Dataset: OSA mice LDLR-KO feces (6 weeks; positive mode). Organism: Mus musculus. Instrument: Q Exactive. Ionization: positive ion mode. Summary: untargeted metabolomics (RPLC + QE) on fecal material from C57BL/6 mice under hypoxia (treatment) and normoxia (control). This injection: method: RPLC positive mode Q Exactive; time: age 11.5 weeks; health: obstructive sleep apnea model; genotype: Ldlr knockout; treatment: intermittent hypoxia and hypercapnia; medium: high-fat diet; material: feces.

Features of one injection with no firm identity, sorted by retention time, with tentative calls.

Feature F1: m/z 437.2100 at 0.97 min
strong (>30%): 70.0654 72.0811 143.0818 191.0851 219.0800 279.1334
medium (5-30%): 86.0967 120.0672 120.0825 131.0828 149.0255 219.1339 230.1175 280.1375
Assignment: Low-mass fragments fit 86.0967 C5H12N+, 72.0811 C4H10N+, 70.0654 C4H8N+. Often a marker: 70.0654 (proline immonium); isomers are possible. Formula candidates: C22H33N2O5S+ (score 0.16, explains 92%). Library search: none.

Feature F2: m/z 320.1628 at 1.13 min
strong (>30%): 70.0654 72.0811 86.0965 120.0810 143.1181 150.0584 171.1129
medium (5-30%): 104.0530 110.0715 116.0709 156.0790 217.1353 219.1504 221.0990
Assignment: Likely formula C13H25N3O4S ([M+H]+, ion C13H26N3O4S+). Estimated probability 1.00.
Chance of each structure for C13H25N3O4S [M+H]+: Val-Ala-Met, CSCCC(NC(=O)C(C)NC(=O)C(N)C(C)C)C(=O)O: 28%; other: 72%
Fragment ions: 221.0990: C11H15N3S+•; 219.1504: C13H19N2O+ loss of H7NO3S; 217.1353: C13H17N2O+ loss of H9NO3S; 171.1129: C8H15N2O2+ loss of C5H11NO2S; 150.0584: C5H12NO2S+ loss of C8H14N2O2; 143.1181: C7H15N2O+ loss of C6H11NO3S; 120.0810: C8H10N+; 116.0709: C5H10NO2+; 110.0715: C5H8N3+; 104.0530: C4H10NS+; 86.0965: C5H12N+; 72.0811: C4H10N+; 70.0654: C4H8N+

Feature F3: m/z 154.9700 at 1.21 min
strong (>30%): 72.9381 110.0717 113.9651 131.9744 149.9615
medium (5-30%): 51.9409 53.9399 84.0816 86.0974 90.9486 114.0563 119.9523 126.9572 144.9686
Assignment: Reads as inorganic or metal-containing ion. Estimated probability 0.80.

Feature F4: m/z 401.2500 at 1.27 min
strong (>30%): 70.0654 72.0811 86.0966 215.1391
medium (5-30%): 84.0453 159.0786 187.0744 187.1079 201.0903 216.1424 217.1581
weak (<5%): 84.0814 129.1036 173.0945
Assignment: Low-mass fragments fit 86.0966 C5H12N+, 84.0453 C4H6NO+, 72.0811 C4H10N+, 70.0654 C4H8N+. Often a marker: 86.0966 (leucine or isoleucine immonium), 70.0654 (proline immonium); isomers are possible. Formula: undetermined. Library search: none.

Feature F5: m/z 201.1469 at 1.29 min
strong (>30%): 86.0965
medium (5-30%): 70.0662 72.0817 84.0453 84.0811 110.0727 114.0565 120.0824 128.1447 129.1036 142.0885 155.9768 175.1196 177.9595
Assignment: Low-mass fragments fit 128.1447 C8H18N+. Formula: undetermined. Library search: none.

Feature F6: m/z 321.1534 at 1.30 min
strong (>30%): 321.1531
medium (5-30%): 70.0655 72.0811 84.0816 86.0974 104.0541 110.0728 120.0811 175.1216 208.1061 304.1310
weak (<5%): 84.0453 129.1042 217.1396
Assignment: Low-mass fragments fit 120.0811 C8H10N+, 86.0974 C5H12N+, 84.0816 C5H10N+, 84.0453 C4H6NO+, 72.0811 C4H10N+, 70.0655 C4H8N+. Often a marker: 120.0811 (phenylalanine immonium), 86.0974 (leucine or isoleucine immonium), 84.0816 (lysine or pipecolate immonium); isomers are possible. Formula: undetermined. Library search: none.

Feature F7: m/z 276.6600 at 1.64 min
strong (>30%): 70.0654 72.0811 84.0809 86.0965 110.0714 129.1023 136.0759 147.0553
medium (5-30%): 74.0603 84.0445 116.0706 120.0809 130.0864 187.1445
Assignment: Low-mass fragments fit 74.0603 C3H8NO+, 72.0811 C4H10N+, 70.0654 C4H8N+. Often a marker: 70.0654 (proline immonium); isomers are possible. Formula: undetermined. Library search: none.

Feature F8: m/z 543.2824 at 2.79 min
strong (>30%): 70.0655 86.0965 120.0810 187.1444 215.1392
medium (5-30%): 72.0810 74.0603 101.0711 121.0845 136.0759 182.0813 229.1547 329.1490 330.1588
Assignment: Low-mass fragments fit 120.0810 C8H10N+, 101.0711 C4H9N2O+, 86.0965 C5H12N+, 74.0603 C3H8NO+, 72.0810 C4H10N+, 70.0655 C4H8N+. Often a marker: 120.0810 (phenylalanine immonium), 86.0965 (leucine or isoleucine immonium), 70.0655 (proline immonium); isomers are possible. Formula: undetermined. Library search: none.

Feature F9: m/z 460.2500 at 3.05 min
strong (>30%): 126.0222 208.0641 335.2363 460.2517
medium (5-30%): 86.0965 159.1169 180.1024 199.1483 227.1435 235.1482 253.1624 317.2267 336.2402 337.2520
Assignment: Best ion formula, uncertain: C26H38NO4S+. Estimated probability 0.53.
Fragment ions: 460.2517: C26H38NO4S+ (precursor); 337.2520: C24H33O+ loss of C2H5NO3S; 335.2363: C24H31O+ loss of C2H7NO3S; 317.2267: C24H29+ loss of C2H9NO4S; 253.1624: C15H25OS+; 235.1482: C18H19+; 227.1435: C16H19O+; 208.0641: C7H14NO4S+; 199.1483: C15H19+; 180.1024: C10H14NO2+; 159.1169: C12H15+; 126.0222: C2H8NO3S+; 86.0965: C5H12N+

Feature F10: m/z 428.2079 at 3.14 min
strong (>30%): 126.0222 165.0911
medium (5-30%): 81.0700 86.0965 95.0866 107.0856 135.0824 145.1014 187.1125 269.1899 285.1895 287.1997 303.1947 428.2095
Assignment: Low-mass fragments fit 145.1014 C11H13+, 107.0856 C8H11+, 95.0866 C7H11+, 86.0965 C5H12N+, 81.0700 C6H9+. Often a marker: 86.0965 (leucine or isoleucine immonium); isomers are possible. Formula: undetermined. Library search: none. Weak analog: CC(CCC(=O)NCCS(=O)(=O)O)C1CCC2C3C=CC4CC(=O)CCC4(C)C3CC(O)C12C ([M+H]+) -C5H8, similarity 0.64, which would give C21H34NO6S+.

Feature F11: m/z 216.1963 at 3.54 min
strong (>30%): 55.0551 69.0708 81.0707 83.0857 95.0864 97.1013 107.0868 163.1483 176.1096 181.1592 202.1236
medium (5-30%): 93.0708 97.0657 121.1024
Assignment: Likely formula C12H25NO2 ([M+H]+, ion C12H26NO2+). Estimated probability 0.84.
Chance of each structure for C12H22O2 [M+NH4]+: 5-Dodecanolide, CCCCCCCC1CCCC(=O)O1: 12%; other: 88%
Fragment ions: 181.1592: C12H21O+ loss of H2O + NH3; 163.1483: C12H19+ loss of 2 H2O + NH3; 121.1024: C9H13+ loss of C3H13NO2; 107.0868: C8H11+ loss of C4H15NO2; 97.1013: C7H13+ loss of C5H13NO2; 97.0657: C6H9O+ loss of C6H17NO; 95.0864: C7H11+ loss of C5H15NO2; 93.0708: C7H9+ loss of C5H17NO2; 83.0857: C6H11+ loss of C6H15NO2; 81.0707: C6H9+ loss of C6H17NO2; 69.0708: C5H9+ loss of C7H17NO2; 55.0551: C4H7+ loss of C8H19NO2

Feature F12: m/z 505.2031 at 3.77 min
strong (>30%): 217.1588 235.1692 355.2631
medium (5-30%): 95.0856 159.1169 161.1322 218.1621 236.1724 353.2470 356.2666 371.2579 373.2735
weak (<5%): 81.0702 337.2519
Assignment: Low-mass fragments fit 161.1322 C12H17+, 159.1169 C12H15+, 95.0856 C7H11+. Formula: undetermined. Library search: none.

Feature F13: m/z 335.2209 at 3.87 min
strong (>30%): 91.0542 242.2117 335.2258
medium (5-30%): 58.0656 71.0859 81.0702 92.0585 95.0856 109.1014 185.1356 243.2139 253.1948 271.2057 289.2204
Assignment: Losses from the precursor: CH2O2 + H2O to 271.2057. Low-mass fragments fit 109.1014 C8H13+, 95.0856 C7H11+, 91.0542 C7H7+, 81.0702 C6H9+, 71.0859 C5H11+, 58.0656 C3H8N+. Often a marker: 91.0542 (benzyl or tropylium); isomers are possible. Formula: undetermined. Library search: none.

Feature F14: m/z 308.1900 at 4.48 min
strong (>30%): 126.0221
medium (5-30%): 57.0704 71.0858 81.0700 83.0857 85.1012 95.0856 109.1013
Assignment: Likely formula C14H29NO4S ([M+H]+, ion C14H30NO4S+). Class: Fatty Acyls. Estimated probability 0.99.
Chance of each structure for C14H29NO4S [M+H]+: Tau-C12:0, CCCCCCCCCCCC(=O)NCCS(=O)(=O)O: 20%; other: 80%
Fragment ions: 126.0221: C2H8NO3S+ loss of C12H22O; 109.1013: C8H13+ loss of C6H17NO4S; 95.0856: C7H11+; 85.1012: C6H13+; 83.0857: C6H11+; 81.0700: C6H9+; 71.0858: C5H11+; 57.0704: C4H9+

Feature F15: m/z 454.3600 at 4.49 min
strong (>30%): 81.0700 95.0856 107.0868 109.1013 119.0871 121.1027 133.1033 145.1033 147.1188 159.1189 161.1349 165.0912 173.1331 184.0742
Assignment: Low-mass fragments fit 173.1331 C13H17+, 109.1013 C8H13+, 107.0868 C8H11+, 95.0856 C7H11+, 81.0700 C6H9+. Formula: undetermined. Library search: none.

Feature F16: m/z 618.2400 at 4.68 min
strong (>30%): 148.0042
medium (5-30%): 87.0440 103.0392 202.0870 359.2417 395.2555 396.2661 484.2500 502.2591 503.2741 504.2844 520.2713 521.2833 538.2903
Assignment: [M+Na]+ of C26H45NO10S2; a weak lead is 3-Sulfocholyltaurine, CC(CCC(=O)NCCS(=O)(=O)O)C1CCC2C3C(O)CC4CC(OS(=O)(=O)O)CCC4(C)C3CC(O)C12C or something close to it. Estimated probability 0.51.
Chance of each structure for C26H45NO10S2 [M+Na]+: 3-Sulfocholyltaurine, CC(CCC(=O)NCCS(=O)(=O)O)C1CCC2C3C(O)CC4CC(OS(=O)(=O)O)CCC4(C)C3CC(O)C12C: 13%; CC(CCC(=O)NCCS(=O)(=O)O)C1CCC2C3C(OS(=O)(=O)O)CC4CC(O)CCC4(C)C3CC(O)C12C: 9%; CC(CCC(=O)NCCS(=O)(=O)O)C1CCC2C3C(OS(=O)(=O)O)C(O)C4CC(O)CCC4(C)C3CCC12C: 7%; other: 71%
Fragment ions: 520.2713: C26H43NNaO6S+ loss of H2O4S; 504.2844: C24H42NO10+ loss of C2H3NaS2; 103.0392: C4H7O3+; 87.0440: C4H7O2+

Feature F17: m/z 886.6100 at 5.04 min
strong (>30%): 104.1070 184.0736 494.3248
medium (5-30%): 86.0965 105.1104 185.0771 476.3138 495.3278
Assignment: Low-mass fragments fit 104.1070 C5H14NO+, 86.0965 C5H12N+. Often a marker: 104.1070 (choline); isomers are possible. Formula: undetermined. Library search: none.

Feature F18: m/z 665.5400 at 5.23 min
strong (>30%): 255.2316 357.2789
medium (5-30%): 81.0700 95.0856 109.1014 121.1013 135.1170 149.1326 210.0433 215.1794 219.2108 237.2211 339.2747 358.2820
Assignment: Low-mass fragments fit 149.1326 C11H17+, 135.1170 C10H15+, 121.1013 C9H13+, 109.1014 C8H13+, 95.0856 C7H11+, 81.0700 C6H9+. Formula: undetermined. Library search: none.

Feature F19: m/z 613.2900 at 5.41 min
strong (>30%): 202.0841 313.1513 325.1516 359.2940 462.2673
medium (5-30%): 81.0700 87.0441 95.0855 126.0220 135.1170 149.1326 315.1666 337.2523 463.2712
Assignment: Low-mass fragments fit 149.1326 C11H17+, 135.1170 C10H15+, 95.0855 C7H11+, 87.0441 C4H7O2+, 81.0700 C6H9+. Formula: undetermined. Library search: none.

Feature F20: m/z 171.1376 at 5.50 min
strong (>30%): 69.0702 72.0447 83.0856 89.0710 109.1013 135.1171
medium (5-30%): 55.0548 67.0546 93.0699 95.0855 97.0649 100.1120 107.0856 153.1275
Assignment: Likely formula C10H18O2 ([M+H]+, ion C10H19O2+). Estimated probability 0.93.
Chance of each structure for C10H18O2 [M+H]+: 3-hexenyl butyrate, CCC=CCCOC(=O)CCC: 23%; delta-Decalactone, CCCCCC1CCCC(=O)O1: 10%; Citronellic acid, CC(C)=CCCC(C)CC(=O)O: 6%; 3Z-Hexenyl isobutyrate, CCC=CCCOC(=O)C(C)C: 4%; other: 57%
Fragment ions: 153.1275: C10H17O+ loss of H2O; 135.1171: C10H15+ loss of 2 H2O; 109.1013: C8H13+ loss of C2H6O2; 107.0856: C8H11+ loss of C2H8O2; 97.0649: C6H9O+ loss of C4H10O; 95.0855: C7H11+ loss of C3H8O2; 93.0699: C7H9+ loss of C3H10O2; 83.0856: C6H11+ loss of C4H8O2; 69.0702: C5H9+ loss of C5H10O2; 67.0546: C5H7+ loss of C5H12O2; 55.0548: C4H7+ loss of C6H12O2

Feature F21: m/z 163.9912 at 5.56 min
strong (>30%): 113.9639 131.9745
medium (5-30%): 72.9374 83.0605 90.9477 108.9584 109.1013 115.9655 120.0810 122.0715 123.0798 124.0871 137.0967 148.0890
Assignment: Probably not a sample metabolite as such: iron adduct ion, FeC5H6N3+. Estimated probability 0.82.

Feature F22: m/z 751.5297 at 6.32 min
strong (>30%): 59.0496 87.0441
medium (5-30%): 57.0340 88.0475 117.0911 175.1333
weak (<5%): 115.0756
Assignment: Low-mass fragments fit 87.0441 C4H7O2+, 59.0496 C3H7O+, 57.0340 C3H5O+. Formula candidates: C50H71O5+ (score 0.23, explains 83%). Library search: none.

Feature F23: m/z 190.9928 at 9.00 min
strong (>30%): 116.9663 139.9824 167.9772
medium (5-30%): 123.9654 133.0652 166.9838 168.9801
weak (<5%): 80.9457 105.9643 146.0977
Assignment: Reads as inorganic or metal-containing ion. Estimated probability 0.80.
